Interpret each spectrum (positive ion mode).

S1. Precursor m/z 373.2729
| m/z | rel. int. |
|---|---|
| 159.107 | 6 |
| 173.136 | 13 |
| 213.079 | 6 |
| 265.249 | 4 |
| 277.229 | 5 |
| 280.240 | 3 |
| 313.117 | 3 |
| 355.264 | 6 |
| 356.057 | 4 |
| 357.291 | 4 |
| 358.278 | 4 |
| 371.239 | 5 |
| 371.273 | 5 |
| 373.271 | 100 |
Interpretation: Ion formula probably C24H37O3+. A better scan would help confirm this. RT 10.7 min.

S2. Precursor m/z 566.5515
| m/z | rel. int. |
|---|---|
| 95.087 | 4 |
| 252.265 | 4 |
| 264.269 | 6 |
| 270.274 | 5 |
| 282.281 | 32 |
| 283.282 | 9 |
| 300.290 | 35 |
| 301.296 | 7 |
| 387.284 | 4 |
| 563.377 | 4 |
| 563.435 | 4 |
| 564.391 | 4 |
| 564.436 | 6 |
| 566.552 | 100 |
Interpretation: Peaks explained: 300.290 C18H38NO2+, 264.269 C18H34N+. Tentatively CCCCCCCCCCCCCCCCCC(=O)NCCCCCCCCCCCCCCCCCC(=O)O or a related isomer (C36H71NO3, [M+H]+). RT 10.7 min.

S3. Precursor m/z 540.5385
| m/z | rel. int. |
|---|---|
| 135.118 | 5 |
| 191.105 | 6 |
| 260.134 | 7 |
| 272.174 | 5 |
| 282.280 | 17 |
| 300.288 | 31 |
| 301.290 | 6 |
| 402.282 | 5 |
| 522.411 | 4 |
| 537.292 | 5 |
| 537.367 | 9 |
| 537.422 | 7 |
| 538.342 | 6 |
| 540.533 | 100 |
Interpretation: Ion formula probably C34H70NO3+. A better scan would help confirm this. RT 10.7 min.

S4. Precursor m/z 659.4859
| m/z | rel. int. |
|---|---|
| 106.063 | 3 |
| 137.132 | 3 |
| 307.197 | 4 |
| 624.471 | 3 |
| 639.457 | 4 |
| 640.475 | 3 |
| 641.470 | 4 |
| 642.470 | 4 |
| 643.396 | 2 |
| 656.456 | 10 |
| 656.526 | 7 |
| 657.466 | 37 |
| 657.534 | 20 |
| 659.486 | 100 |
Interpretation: Ion formula probably C40H67O7+. A better scan would help confirm this. RT 10.7 min.

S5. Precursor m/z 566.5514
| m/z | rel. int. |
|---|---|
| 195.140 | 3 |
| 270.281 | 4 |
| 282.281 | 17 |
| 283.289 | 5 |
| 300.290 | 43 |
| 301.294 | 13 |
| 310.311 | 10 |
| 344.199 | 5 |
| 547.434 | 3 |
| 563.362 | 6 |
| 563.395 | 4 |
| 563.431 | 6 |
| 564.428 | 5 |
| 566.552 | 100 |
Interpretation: Peaks explained: 310.311 C20H40NO+, 300.290 C18H38NO2+. The ion is C36H72NO3+. RT 10.7 min.

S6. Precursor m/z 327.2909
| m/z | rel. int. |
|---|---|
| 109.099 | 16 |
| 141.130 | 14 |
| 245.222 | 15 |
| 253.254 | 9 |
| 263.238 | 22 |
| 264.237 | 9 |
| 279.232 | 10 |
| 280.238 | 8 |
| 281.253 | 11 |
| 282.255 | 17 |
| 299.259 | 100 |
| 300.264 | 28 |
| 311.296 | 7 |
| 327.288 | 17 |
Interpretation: Neutral losses: C2H4 to 299.259. Ion formula probably C20H39O3+. A better scan would help confirm this. RT 10.7 min.

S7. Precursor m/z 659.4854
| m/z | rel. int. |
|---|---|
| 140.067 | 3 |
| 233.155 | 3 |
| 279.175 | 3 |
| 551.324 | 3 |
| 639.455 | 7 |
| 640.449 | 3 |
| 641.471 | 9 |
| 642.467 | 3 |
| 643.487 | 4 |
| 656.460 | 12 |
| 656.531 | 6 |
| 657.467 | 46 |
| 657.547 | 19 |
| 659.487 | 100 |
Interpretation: Neutral losses: H2O to 641.471. Ion formula probably C40H67O7+. A better scan would help confirm this. RT 10.7 min.

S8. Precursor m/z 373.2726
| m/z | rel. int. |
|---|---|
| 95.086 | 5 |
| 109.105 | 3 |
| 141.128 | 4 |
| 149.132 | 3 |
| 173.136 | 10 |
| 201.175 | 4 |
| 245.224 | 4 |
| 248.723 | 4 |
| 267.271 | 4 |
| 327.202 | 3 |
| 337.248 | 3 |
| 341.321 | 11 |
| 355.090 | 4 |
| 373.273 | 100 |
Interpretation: Neutral losses: 2 H2O to 337.248. Ion formula probably C24H37O3+. A better scan would help confirm this. RT 10.7 min.

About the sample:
Organism or sample type: Mus musculus
Instrument: maXis
Preparation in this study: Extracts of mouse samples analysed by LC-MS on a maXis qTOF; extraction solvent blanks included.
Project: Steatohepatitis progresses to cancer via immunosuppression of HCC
